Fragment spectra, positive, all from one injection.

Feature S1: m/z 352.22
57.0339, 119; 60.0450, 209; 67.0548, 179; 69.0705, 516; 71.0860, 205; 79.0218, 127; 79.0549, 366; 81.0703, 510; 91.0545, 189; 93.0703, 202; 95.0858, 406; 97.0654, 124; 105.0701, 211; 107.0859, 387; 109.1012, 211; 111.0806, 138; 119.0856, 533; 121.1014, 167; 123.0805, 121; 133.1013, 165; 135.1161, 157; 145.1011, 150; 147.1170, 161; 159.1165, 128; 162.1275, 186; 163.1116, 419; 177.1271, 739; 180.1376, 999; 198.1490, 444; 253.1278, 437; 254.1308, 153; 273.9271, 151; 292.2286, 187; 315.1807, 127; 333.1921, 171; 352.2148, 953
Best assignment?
Tentative composition C20H31O5+. The selected precursor is its M+1 isotope peak. (p = 0.78). Elutes at 3.3 min.

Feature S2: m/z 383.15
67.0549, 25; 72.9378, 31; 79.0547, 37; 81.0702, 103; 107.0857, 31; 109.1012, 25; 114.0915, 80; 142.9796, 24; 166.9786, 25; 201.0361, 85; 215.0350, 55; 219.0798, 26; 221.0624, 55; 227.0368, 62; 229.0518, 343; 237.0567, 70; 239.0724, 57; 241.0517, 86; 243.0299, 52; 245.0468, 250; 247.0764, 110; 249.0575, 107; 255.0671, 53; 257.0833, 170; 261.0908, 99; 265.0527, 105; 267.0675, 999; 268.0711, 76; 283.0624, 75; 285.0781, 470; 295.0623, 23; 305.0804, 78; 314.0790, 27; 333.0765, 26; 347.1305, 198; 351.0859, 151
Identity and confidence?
Low-mass fragments fit 114.0915 C6H12NO+, 81.0702 C6H9+. Elutes at 3.3 min.

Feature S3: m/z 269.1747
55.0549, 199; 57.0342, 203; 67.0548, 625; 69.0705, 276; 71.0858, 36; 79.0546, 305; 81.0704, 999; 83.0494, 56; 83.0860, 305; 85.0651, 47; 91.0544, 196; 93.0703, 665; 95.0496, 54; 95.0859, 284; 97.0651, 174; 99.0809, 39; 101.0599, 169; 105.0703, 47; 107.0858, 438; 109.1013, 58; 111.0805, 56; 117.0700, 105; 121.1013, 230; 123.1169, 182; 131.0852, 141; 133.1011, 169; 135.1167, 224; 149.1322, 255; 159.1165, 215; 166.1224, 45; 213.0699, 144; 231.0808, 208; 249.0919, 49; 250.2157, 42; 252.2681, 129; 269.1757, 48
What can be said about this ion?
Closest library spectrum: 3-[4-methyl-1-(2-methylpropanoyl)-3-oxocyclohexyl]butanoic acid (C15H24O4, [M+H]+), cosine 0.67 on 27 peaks; too weak to name it. Low-mass fragments fit 135.1167 C10H15+, 133.1011 C10H13+, 123.1169 C9H15+, 121.1013 C9H13+, 111.0805 C7H11O+, 109.1013 C8H13+, 107.0858 C8H11+, 101.0599 C5H9O2+, 97.0651 C6H9O+, 95.0859 C7H11+, 95.0496 C6H7O+, 93.0703 C7H9+, 91.0544 C7H7+, 83.0860 C6H11+, 83.0494 C5H7O+, 81.0704 C6H9+, 79.0546 C6H7+, 69.0705 C5H9+, 67.0548 C5H7+. Possible markers: 91.0544 (benzyl or tropylium). Elutes at 3.3 min.

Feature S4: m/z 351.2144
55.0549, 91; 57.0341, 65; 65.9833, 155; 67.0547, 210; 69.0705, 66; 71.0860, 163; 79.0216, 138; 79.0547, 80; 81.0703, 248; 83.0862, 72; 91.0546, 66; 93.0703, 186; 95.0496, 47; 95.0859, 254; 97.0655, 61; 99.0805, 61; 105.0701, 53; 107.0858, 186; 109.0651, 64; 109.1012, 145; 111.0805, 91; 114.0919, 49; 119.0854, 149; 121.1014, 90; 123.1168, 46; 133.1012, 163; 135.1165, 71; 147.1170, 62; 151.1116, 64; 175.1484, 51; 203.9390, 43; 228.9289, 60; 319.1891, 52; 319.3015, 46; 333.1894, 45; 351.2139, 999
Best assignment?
Low-mass fragments fit 147.1170 C11H15+, 133.1012 C10H13+, 123.1168 C9H15+, 121.1014 C9H13+, 119.0854 C9H11+, 114.0919 C6H12NO+, 111.0805 C7H11O+, 109.1012 C8H13+, 109.0651 C7H9O+, 107.0858 C8H11+, 105.0701 C8H9+, 99.0805 C6H11O+, 97.0655 C6H9O+, 95.0859 C7H11+, 95.0496 C6H7O+, 93.0703 C7H9+, 91.0546 C7H7+, 83.0862 C6H11+, 81.0703 C6H9+, 79.0547 C6H7+, 71.0860 C5H11+, 69.0705 C5H9+, 67.0547 C5H7+, 57.0341 C3H5O+, 55.0549 C4H7+. Possible markers: 91.0546 (benzyl or tropylium). Elutes at 3.4 min.

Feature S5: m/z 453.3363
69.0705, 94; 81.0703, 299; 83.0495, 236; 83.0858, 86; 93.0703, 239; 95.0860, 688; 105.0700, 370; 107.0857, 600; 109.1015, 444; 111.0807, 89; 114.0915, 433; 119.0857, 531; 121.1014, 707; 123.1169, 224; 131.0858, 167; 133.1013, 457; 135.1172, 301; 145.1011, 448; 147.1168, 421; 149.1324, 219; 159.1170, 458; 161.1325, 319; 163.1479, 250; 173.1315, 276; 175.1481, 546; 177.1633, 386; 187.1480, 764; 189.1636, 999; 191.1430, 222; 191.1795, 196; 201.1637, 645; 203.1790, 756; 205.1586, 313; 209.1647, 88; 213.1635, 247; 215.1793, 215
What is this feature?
Low-mass fragments fit 161.1325 C12H17+, 159.1170 C12H15+, 149.1324 C11H17+, 147.1168 C11H15+, 145.1011 C11H13+, 135.1172 C10H15+, 133.1013 C10H13+, 131.0858 C10H11+, 123.1169 C9H15+, 121.1014 C9H13+, 119.0857 C9H11+, 114.0915 C6H12NO+, 111.0807 C7H11O+, 109.1015 C8H13+, 107.0857 C8H11+, 105.0700 C8H9+, 95.0860 C7H11+, 93.0703 C7H9+, 83.0858 C6H11+, 83.0495 C5H7O+, 81.0703 C6H9+, 69.0705 C5H9+. Elutes at 3.4 min.

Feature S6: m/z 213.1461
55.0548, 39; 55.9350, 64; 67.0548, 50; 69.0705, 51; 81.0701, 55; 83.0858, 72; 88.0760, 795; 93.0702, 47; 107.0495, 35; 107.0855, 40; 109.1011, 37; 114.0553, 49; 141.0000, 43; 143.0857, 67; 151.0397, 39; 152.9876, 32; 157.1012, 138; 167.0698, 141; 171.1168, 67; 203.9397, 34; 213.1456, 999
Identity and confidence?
Unknown. Elutes at 3.4 min.

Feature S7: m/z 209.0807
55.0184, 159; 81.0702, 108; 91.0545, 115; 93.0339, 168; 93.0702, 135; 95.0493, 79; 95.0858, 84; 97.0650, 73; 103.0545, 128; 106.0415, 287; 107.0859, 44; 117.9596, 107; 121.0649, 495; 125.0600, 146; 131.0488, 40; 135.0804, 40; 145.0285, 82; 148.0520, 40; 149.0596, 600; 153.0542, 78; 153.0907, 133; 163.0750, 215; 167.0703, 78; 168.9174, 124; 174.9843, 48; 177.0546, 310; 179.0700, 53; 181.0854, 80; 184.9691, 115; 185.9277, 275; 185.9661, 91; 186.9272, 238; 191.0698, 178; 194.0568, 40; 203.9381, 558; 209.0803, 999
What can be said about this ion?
Low-mass fragments fit 135.0804 C9H11O+, 125.0600 C7H9O2+, 121.0649 C8H9O+, 107.0859 C8H11+, 103.0545 C8H7+, 97.0650 C6H9O+, 95.0858 C7H11+, 95.0493 C6H7O+, 93.0702 C7H9+, 93.0339 C6H5O+, 91.0545 C7H7+, 81.0702 C6H9+, 55.0184 C3H3O+. Possible markers: 91.0545 (benzyl or tropylium). Elutes at 3.4 min.

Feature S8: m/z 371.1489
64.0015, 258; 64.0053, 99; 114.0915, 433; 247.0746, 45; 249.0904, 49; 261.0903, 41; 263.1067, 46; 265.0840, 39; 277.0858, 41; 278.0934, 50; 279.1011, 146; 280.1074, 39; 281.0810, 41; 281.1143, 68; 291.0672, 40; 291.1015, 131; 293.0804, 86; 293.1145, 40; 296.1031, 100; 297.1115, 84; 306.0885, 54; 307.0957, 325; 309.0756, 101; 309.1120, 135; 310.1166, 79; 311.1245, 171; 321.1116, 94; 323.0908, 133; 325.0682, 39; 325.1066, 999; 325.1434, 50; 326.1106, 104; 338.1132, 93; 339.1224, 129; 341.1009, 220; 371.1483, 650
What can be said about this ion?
Low-mass fragments fit 114.0915 C6H12NO+. Elutes at 3.4 min.

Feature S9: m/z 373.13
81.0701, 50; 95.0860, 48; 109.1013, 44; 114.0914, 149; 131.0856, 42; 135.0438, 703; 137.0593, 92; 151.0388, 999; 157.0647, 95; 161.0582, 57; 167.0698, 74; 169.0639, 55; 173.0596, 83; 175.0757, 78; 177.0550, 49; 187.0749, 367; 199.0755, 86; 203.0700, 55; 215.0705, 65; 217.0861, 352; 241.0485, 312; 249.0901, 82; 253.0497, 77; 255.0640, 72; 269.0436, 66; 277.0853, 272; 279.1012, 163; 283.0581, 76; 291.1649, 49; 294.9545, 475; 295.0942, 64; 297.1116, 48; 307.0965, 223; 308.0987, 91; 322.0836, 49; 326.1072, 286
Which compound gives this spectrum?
Low-mass fragments fit 157.0647 C11H9O+, 151.0388 C8H7O3+, 114.0914 C6H12NO+. Elutes at 3.4 min.

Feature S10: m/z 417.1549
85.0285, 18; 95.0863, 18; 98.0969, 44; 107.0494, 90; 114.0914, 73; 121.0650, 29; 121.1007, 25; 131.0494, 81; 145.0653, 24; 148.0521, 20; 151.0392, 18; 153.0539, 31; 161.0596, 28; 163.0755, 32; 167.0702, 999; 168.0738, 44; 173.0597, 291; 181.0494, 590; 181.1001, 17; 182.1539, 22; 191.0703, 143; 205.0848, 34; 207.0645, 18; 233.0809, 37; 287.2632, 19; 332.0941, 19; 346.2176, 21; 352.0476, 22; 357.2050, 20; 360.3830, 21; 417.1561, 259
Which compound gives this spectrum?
Low-mass fragments fit 114.0914 C6H12NO+, 107.0494 C7H7O+. Elutes at 3.4 min.

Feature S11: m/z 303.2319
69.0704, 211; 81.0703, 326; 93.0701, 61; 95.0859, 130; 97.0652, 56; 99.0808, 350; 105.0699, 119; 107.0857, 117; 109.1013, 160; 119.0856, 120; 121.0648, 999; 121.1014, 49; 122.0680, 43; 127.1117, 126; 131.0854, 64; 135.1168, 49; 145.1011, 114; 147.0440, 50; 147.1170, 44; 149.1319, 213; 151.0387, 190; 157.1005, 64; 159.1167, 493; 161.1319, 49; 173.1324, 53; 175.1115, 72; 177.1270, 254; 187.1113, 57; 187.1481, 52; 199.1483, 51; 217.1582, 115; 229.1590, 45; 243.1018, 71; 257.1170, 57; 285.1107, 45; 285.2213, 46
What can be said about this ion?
Low-mass fragments fit 173.1324 C13H17+, 159.1167 C12H15+, 145.1011 C11H13+, 131.0854 C10H11+, 127.1117 C8H15O+, 121.0648 C8H9O+, 119.0856 C9H11+, 109.1013 C8H13+, 107.0857 C8H11+, 105.0699 C8H9+, 99.0808 C6H11O+, 97.0652 C6H9O+, 95.0859 C7H11+, 93.0701 C7H9+, 81.0703 C6H9+, 69.0704 C5H9+. Elutes at 3.4 min.

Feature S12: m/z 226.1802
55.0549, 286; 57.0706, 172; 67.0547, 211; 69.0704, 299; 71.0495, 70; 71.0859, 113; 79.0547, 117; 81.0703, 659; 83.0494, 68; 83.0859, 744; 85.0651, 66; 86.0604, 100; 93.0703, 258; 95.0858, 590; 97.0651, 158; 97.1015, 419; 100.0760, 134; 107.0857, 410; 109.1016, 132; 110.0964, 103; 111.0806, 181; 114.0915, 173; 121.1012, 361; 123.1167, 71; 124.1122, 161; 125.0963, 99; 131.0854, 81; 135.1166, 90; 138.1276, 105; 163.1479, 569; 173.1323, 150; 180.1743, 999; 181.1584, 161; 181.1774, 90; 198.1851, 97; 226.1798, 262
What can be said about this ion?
Low-mass fragments fit 138.1276 C9H16N+, 135.1166 C10H15+, 125.0963 C8H13O+, 124.1122 C8H14N+, 123.1167 C9H15+, 121.1012 C9H13+, 114.0915 C6H12NO+, 111.0806 C7H11O+, 110.0964 C7H12N+, 109.1016 C8H13+, 107.0857 C8H11+, 100.0760 C5H10NO+, 97.1015 C7H13+, 97.0651 C6H9O+, 95.0858 C7H11+, 93.0703 C7H9+, 86.0604 C4H8NO+, 85.0651 C5H9O+, 83.0859 C6H11+, 83.0494 C5H7O+, 81.0703 C6H9+, 79.0547 C6H7+, 71.0859 C5H11+, 71.0495 C4H7O+, 69.0704 C5H9+, 67.0547 C5H7+, 55.0549 C4H7+. Elutes at 3.4 min.

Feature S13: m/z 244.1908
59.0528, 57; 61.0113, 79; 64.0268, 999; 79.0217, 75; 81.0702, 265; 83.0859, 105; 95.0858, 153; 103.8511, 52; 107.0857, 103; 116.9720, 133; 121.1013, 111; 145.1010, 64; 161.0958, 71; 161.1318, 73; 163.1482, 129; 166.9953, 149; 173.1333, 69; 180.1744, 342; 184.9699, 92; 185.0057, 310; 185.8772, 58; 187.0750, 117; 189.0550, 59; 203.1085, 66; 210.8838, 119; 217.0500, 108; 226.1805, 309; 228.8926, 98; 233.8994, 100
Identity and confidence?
Low-mass fragments fit 95.0858 C7H11+, 83.0859 C6H11+, 81.0702 C6H9+. Elutes at 3.4 min.

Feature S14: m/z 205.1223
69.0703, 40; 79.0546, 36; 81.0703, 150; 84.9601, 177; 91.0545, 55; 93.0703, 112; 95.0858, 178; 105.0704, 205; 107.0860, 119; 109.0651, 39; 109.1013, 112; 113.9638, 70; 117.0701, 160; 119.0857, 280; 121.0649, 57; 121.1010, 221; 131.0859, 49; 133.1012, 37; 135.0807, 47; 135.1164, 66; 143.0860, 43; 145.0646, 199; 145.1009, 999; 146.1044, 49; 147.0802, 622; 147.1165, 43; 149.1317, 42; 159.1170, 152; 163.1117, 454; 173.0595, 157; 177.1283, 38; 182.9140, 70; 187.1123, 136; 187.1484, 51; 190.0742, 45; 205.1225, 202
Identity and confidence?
Low-mass fragments fit 163.1117 C11H15O+, 159.1170 C12H15+, 145.0646 C10H9O+, 121.1010 C9H13+, 121.0649 C8H9O+, 119.0857 C9H11+, 117.0701 C9H9+, 109.1013 C8H13+, 107.0860 C8H11+, 105.0704 C8H9+, 95.0858 C7H11+, 93.0703 C7H9+, 91.0545 C7H7+, 81.0703 C6H9+. Elutes at 3.4 min.

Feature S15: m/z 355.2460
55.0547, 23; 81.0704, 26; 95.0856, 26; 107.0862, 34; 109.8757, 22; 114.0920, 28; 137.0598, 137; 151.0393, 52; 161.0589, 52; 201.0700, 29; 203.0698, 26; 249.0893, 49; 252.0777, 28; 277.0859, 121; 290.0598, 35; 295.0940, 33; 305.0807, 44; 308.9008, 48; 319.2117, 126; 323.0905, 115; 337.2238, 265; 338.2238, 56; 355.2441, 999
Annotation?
Low-mass fragments fit 114.0920 C6H12NO+, 107.0862 C8H11+, 95.0856 C7H11+, 81.0704 C6H9+, 55.0547 C4H7+. Elutes at 3.5 min.

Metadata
Organism: Euphorbiaceae
Acquired on: Q-Exactive Plus
Preparation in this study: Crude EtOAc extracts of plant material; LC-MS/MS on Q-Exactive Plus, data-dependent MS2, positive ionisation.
Setting: New Caledonia
Material: plant crude extract
Extract: ethyl acetate
Method: Q-Exactive Plus, ddMS2, positive mode
Project: New Caledonian Euphorbiaceae part2
